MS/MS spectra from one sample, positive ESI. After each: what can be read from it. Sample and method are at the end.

Scan(SpectrumId="S1", Precursor=766.6519, mz=[184.0728, 467.3729, 493.3878, 577.5179, 749.6223, 766.6539], i=[11, 357, 357, 278, 16, 999], assignment=["", "C28H51O5+", "C30H53O5+", "C37H69O4+", "", "C46H88NO7+ (precursor)"])
Interpretation: Ion formula probably C46H88NO7+. Retention time: 8.5 min.

Scan(SpectrumId="S2", Precursor=604.6035, mz=[236.2346, 250.2530, 252.2665, 254.2483, 264.2681, 282.2842, 340.3540, 574.5969, 586.5872, 604.6022], i=[165, 105, 33, 47, 388, 45, 35, 79, 139, 999], assignment=["", "C17H32N+", "", "C16H32NO+", "C18H34N+", "", "", "", "", "C40H78NO2+ (precursor)"])
Interpretation: The ion is C40H78NO2+. Class: Sphingolipids. A better scan would help confirm this. Retention time: 8.5 min.

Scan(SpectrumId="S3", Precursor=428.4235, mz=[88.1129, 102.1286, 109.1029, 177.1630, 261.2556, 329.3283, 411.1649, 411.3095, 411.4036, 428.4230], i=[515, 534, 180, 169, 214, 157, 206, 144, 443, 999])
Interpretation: Ion formula probably C30H54N+. A better scan would help confirm this. Retention time: 8.6 min.

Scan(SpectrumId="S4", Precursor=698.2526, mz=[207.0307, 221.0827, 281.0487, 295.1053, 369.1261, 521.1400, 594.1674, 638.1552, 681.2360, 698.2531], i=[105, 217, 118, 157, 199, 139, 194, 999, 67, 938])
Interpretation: Reads as siloxane background ion. A better scan would help confirm this. Retention time: 8.8 min.

Scan(SpectrumId="S5", Precursor=545.4598, mz=[205.1595, 219.1015, 233.1561, 247.1683, 257.1549, 275.1626, 293.1725, 510.3365, 527.4413, 545.4546], i=[24, 156, 34, 38, 22, 133, 30, 35, 20, 999], assignment=["C14H21O+", "C13H15O3+", "", "C16H23O2+", "", "C17H23O3+", "", "", "", "C35H61O4+ (precursor)"])
Interpretation: Ion formula probably C35H61O4+. A better scan would help confirm this. Retention time: 9.0 min.

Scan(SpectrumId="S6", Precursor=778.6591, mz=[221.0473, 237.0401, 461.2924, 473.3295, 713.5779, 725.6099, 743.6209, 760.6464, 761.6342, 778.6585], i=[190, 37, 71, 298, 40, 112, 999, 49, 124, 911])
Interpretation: Neutral losses: NH3 to 761.6342, H2O + NH3 to 743.6209. Retention time: 9.2 min.

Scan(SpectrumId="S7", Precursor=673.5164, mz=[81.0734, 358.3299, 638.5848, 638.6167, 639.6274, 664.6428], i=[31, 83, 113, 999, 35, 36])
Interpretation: Reads as inorganic or metal-containing ion. Retention time: 9.3 min.

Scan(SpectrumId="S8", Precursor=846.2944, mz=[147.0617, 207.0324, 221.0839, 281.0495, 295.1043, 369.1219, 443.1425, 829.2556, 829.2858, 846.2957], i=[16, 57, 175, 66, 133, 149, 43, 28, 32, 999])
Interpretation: Reads as siloxane background ion. Retention time: 9.5 min.

Scan(SpectrumId="S9", Precursor=696.5897, mz=[199.0751, 241.0840, 297.1461, 353.2090, 511.3730, 567.4405, 581.5416, 623.5029, 679.5646, 696.5848], i=[115, 251, 324, 282, 154, 323, 332, 999, 316, 290], assignment=["C13H11O2+", "", "", "C23H29O3+", "", "C37H59O4+", "", "C41H67O4+ (C4H11N lost)", "C45H75O4+ (NH3 lost)", "C45H78NO4+ (precursor)"])
Interpretation: Ion formula probably C45H78NO4+. Retention time: 9.7 min.

Scan(SpectrumId="S10", Precursor=980.7532, mz=[281.0506, 291.2313, 341.0194, 355.0724, 429.0858, 430.0898, 503.1058, 655.4946, 963.7205, 980.7513], i=[48, 92, 37, 43, 82, 45, 47, 92, 999, 293], assignment=["", "C19H31O2+", "", "", "", "", "", "C41H67O6+", "C58H100NaO9+ (NH3 lost)", "C58H103NNaO9+ (precursor)"])
Interpretation: Ion formula probably C58H103NNaO9+. This ion alone may not settle the call. Retention time: 9.7 min.

Scan(SpectrumId="S11", Precursor=912.8042, mz=[88.1123, 601.5198, 603.5251, 603.5557, 615.4925, 653.5506, 895.7276], i=[100, 999, 99, 38, 37, 36, 205], assignment=["", "C39H69O4+", "", "", "", "", ""])
Interpretation: C58H106NO6+; most likely C58H102O6 as [M+NH4]+. No structure assigned. Class: Glycerolipids. A better scan would help confirm this. Retention time: 9.8 min.

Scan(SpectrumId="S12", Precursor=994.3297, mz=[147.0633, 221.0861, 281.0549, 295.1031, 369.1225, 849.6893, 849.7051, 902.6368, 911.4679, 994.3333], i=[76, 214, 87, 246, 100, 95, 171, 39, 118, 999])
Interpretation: Reads as siloxane background ion. A better scan would help confirm this. Retention time: 10.0 min.

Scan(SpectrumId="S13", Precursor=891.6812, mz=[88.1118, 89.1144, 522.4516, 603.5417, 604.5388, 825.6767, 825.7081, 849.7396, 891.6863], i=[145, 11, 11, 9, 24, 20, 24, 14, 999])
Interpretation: Ion formula probably C55H96KO6+. This ion alone may not settle the call. Retention time: 10.1 min.

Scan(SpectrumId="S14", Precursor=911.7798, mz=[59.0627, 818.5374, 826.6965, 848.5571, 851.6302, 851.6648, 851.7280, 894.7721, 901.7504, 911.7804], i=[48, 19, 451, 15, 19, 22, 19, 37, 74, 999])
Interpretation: Ion formula probably C57H103N2O6+. This ion alone may not settle the call. Retention time: 10.1 min.

Scan(SpectrumId="S15", Precursor=904.8316, mz=[88.1142, 100.1095, 102.1285, 547.4740, 604.5362, 621.4949, 623.4986, 646.5129, 887.7564, 901.8578], i=[182, 48, 999, 48, 169, 69, 86, 131, 102, 83], assignment=["", "", "", "C35H63O4+", "", "", "", "", "", ""])
Interpretation: Ion formula probably C57H110NO6+. Retention time: 10.2 min.

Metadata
Organism: Homo sapiens
Material: plasma
Project: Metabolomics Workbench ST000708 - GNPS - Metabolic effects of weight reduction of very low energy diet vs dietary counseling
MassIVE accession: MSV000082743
